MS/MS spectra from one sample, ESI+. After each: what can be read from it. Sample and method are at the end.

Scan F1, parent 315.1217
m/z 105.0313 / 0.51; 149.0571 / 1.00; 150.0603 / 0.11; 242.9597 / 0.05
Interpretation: Best ion formula, uncertain: C18H19O5+. A better scan would help confirm this. Some main peaks are unassigned, so the spectrum may be mixed. Elutes at 57 s.

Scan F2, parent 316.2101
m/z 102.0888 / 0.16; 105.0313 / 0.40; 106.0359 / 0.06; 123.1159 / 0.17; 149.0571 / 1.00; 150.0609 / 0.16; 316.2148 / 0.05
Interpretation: Best ion formula, uncertain: C16H30NO5+. A better scan would help confirm this. Some main peaks are unassigned, so the spectrum may be mixed. Elutes at 141 s.

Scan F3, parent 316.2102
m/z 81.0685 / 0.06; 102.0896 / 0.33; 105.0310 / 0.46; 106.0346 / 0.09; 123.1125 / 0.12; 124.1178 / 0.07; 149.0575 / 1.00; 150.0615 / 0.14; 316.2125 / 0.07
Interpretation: Best ion formula, uncertain: C16H30NO5+. A better scan would help confirm this. Some main peaks are unassigned, so the spectrum may be mixed. Elutes at 143 s.

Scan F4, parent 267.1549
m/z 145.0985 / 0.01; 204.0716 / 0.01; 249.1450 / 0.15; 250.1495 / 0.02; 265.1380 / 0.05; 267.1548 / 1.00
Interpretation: Tentatively Brassylic acid, O=C(O)CCCCCCCCCCCC(=O)O or a related isomer (C13H24O4, [M+Na]+). Elutes at 204 s.
Peaks: 267.1548 precursor | 249.1450 C13H22NaO3+ (H2O lost)
Candidates for C13H24O4 [M+Na]+, with the chance of each: Brassylic acid, O=C(O)CCCCCCCCCCCC(=O)O (41%) | 7-Megastigmene-3,5,6,9-tetraol, CC(O)C=CC1(O)C(C)(C)CC(O)CC1(C)O (3%) | none of these (56%)

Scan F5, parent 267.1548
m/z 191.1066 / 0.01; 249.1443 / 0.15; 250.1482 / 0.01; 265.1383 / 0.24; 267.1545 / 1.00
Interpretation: Composition C13H24NaO4+; not identified further. A better scan would help confirm this. Elutes at 206 s.

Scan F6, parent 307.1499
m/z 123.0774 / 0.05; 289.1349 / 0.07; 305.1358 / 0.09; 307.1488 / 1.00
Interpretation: Composition C15H24NaO5+; not identified further. Elutes at 218 s.

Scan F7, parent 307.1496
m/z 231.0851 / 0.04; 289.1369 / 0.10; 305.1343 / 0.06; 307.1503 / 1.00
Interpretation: Best ion formula, uncertain: C15H24NaO5+. A better scan would help confirm this. Elutes at 220 s.

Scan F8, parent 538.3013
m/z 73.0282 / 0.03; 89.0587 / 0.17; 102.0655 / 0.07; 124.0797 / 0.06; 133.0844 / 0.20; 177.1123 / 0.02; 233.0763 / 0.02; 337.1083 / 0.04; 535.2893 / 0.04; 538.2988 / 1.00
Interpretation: Fragments with one fitting formula: 89.0587 C4H9O2+, 73.0282 C3H5O2+. Formula: undetermined. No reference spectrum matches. Elutes at 231 s.

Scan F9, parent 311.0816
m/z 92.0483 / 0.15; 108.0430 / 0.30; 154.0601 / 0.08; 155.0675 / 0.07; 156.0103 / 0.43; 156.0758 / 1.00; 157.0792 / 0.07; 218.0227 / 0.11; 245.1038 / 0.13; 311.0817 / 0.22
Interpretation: [M+H]+ of C12H14N4O4S, probably Sulfadimethoxine, COc1cc(NS(=O)(=O)c2ccc(N)cc2)nc(OC)n1. Likely class: Benzene and substituted derivatives. Elutes at 232 s.
Peaks: 311.0817 precursor | 245.1038 C12H13N4O2+ (H2O2S lost) | 218.0227 C6H8N3O4S+ (piece *S(=O)(=O)Nc1cc(OC)nc(OC)n1) | 156.0758 C6H10N3O2+ (piece *Nc1cc(OC)nc(OC)n1) | 154.0601 C6H8N3O2+ (piece *Nc1cc(OC)nc(OC)n1) | 92.0483 C6H6N+ (piece *c1ccc(N)cc1)
Candidates for C12H14N4O4S [M+H]+, with the chance of each: Sulfadimethoxine, COc1cc(NS(=O)(=O)c2ccc(N)cc2)nc(OC)n1 (79%) | sulphamoprine, COc1cc(OC)nc(NS(=O)(=O)c2ccc(N)cc2)n1 (9%) | Sulfadoxine, COc1ncnc(NS(=O)(=O)c2ccc(N)cc2)c1OC (5%) | none of these (7%)

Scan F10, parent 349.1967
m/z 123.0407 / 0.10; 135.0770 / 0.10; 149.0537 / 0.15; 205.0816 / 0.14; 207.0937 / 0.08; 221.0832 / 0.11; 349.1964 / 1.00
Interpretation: Best ion formula, uncertain: C18H30NaO5+. Another ion of the same compound would help confirm this. Elutes at 246 s.
Peaks: 349.1964 precursor | 205.0816 C10H14NaO3+ | 135.0770 C7H12NaO+ | 123.0407 C5H8NaO2+

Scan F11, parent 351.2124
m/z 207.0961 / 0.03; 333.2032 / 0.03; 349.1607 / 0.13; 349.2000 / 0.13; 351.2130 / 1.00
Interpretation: Best ion formula, uncertain: C18H32NaO5+. Elutes at 248 s.

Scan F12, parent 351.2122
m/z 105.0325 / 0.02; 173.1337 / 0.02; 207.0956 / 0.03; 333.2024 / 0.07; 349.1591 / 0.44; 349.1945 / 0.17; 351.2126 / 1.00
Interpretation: Best ion formula, uncertain: C18H32NaO5+. A better scan would help confirm this. Elutes at 249 s.

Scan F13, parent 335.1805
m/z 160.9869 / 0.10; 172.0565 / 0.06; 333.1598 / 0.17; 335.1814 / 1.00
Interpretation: Best ion formula, uncertain: C17H28NaO5+. Another ion of the same compound would help confirm this. Elutes at 250 s.

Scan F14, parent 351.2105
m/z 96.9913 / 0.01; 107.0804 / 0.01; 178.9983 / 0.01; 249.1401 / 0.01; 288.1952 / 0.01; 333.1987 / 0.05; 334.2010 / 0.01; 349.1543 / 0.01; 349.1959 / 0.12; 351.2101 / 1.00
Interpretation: Precursor loses H2O to 333.1987. Formula candidates: C15H31N2O7+ (70% of fragment height). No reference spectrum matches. Elutes at 253 s.

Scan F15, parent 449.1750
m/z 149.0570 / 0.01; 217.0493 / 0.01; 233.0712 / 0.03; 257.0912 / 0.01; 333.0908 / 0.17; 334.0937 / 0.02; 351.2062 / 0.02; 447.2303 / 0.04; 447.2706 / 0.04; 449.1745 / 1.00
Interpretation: Best ion formula, uncertain: C21H30NaO9+. A better scan would help confirm this. Elutes at 291 s.

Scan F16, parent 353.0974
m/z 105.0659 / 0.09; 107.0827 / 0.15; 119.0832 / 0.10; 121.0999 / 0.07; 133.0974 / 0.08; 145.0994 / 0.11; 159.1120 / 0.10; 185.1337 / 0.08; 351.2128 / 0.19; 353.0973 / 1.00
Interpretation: Best ion formula, uncertain: C18H18NaO6+. A better scan would help confirm this. Elutes at 298 s.

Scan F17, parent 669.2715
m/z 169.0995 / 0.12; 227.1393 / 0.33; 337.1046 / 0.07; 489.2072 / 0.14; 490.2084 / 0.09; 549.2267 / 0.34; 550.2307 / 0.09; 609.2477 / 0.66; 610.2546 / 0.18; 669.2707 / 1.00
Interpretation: Best ion formula, uncertain: C30H46NaO15+. A better scan would help confirm this. Elutes at 303 s.
Peaks: 669.2707 precursor | 609.2477 C28H42NaO13+ (C2H4O2 lost) | 549.2267 C26H38NaO11+ | 489.2072 C24H34NaO9+ | 227.1393 C14H20NaO+

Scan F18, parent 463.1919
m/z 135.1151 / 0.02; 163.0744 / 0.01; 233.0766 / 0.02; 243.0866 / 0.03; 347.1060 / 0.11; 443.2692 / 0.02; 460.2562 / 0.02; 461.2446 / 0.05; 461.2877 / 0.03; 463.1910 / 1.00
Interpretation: Best ion formula, uncertain: C22H32NaO9+. A better scan would help confirm this. Elutes at 305 s.

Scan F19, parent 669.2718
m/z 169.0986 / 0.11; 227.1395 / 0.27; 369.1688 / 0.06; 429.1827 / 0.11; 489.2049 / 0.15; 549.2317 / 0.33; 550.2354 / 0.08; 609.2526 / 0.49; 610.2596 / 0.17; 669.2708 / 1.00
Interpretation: C30H46NaO15+; most likely C30H46O15 as [M+Na]+. No structure assigned. A better scan would help confirm this. Elutes at 305 s.
Peaks: 669.2708 precursor | 609.2526 C28H42NaO13+ (C2H4O2 lost) | 489.2049 C24H34NaO9+ | 369.1688 C20H26NaO5+ | 227.1395 C14H20NaO+

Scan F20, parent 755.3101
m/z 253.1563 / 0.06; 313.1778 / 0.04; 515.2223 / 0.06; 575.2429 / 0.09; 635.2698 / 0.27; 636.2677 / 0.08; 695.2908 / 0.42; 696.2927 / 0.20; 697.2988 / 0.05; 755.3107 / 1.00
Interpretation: Precursor loses C2H4O2 to 695.2908, C6H12O6 to 575.2429. Formula candidates: C31H51N2O19+ (100% of fragment height). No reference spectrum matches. Elutes at 316 s.

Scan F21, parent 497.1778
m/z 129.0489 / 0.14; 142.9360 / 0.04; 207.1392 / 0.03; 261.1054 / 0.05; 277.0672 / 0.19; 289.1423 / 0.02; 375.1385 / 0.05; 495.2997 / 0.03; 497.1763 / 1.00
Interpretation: C25H30NaO9+; most likely C25H30O9 as [M+Na]+. No structure assigned. Likely class: Benzene and substituted derivatives. A better scan would help confirm this. Elutes at 319 s.
Peaks: 497.1763 precursor | 375.1385 C18H24NaO7+ | 277.0672 C12H14NaO6+ | 207.1392 C13H19O2+

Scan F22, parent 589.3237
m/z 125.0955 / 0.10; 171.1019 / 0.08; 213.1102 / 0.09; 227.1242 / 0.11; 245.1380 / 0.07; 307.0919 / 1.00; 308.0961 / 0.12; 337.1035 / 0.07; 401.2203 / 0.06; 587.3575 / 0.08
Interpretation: Composition C29H49O12+; not identified further. A better scan would help confirm this. Some main peaks are unassigned, so the spectrum may be mixed. Elutes at 320 s.

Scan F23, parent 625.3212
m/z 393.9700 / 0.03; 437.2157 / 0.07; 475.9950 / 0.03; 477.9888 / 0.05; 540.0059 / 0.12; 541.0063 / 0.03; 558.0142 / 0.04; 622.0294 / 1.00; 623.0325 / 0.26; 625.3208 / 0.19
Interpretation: Best ion formula, uncertain: C30H50NaO12+. Another ion of the same compound would help confirm this. Some main peaks are unassigned, so the spectrum may be mixed. Elutes at 327 s.

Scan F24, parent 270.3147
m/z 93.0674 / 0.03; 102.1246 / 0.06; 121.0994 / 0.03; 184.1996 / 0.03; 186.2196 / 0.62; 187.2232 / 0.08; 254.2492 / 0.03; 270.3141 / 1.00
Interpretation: Composition C18H40N+; not identified further. A better scan would help confirm this. Elutes at 338 s.

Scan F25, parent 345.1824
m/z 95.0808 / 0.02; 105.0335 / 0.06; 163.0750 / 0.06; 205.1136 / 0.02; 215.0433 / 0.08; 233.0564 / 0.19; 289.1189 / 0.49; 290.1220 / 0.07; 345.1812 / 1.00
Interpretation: C15H31NaO5P+; most likely C15H31O5P as [M+Na]+. No structure assigned. Likely class: Organic phosphonic acids and derivatives. Elutes at 365 s.
Peaks: 345.1812 precursor | 289.1189 C11H23NaO5P+ (C4H8 lost) | 233.0564 C7H15NaO5P+ | 215.0433 C7H13NaO4P+ | 105.0335 C7H5O+
Candidates for C15H31O5P [M+Na]+, with the chance of each: butyl 3-dibutoxyphosphorylpropanoate, CCCCOC(=O)CCP(=O)(OCCCC)OCCCC (46%) | butyl 2-dibutoxyphosphorylpropanoate, CCCCOC(=O)C(C)P(=O)(OCCCC)OCCCC (7%) | none of these (47%)

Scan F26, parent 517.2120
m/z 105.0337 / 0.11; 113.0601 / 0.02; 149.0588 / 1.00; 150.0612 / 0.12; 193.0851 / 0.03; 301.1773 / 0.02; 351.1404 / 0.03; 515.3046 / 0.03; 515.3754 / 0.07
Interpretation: Best ion formula, uncertain: C27H33O10+. Likely class: Benzene and substituted derivatives. A better scan would help confirm this. Elutes at 365 s.
Peaks: 149.0588 C9H9O2+ | 105.0337 C7H5O+
Candidates for C27H32O10 [M+H]+, with the chance of each: O=C(CCCC(=O)OCCOCCOC(=O)c1ccccc1)OCCOCCOC(=O)c1ccccc1 (in silico) (12%) | CC(C)(C(=O)OCCOCCOC(=O)c1ccccc1)C(=O)OCCOCCOC(=O)c1ccccc1 (in silico) (3%) | none of these (85%)

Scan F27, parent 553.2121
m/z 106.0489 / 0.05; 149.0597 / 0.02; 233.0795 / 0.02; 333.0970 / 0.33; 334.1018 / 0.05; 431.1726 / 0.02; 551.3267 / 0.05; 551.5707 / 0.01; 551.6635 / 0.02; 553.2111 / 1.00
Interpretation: Best ion formula, uncertain: C28H34NaO10+. A better scan would help confirm this. Elutes at 379 s.
Peaks: 553.2111 precursor | 149.0597 C9H9O2+

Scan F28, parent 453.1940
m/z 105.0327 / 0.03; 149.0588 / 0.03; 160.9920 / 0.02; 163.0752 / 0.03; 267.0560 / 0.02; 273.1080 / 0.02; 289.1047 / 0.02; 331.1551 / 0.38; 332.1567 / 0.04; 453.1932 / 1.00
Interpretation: Best ion formula, uncertain: C24H30NaO7+. A better scan would help confirm this. Elutes at 381 s.
Peaks: 453.1932 precursor | 273.1080 C14H18NaO4+ | 163.0752 C10H11O2+

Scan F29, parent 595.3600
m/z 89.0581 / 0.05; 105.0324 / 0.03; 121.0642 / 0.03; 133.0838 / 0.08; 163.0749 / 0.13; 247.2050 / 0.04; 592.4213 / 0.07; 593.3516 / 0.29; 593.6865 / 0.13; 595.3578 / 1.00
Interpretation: Fragments with one fitting formula: 89.0581 C4H9O2+. Formula: undetermined. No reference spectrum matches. Elutes at 384 s.

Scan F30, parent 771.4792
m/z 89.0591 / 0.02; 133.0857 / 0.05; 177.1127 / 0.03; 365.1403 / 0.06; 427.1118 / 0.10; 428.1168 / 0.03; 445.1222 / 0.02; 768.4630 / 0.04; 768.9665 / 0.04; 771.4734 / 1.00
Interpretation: Fragments with one fitting formula: 89.0591 C4H9O2+. Formula: undetermined. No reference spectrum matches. Elutes at 385 s.

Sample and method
Sample origin: Homo sapiens
Instrument: maXis
Run details: method: C18 RP-UHPLC, positive, Bruker maXis Impact; material: rectal swab; treatment: before probiotic supplement; clinical group: pregnant
Study: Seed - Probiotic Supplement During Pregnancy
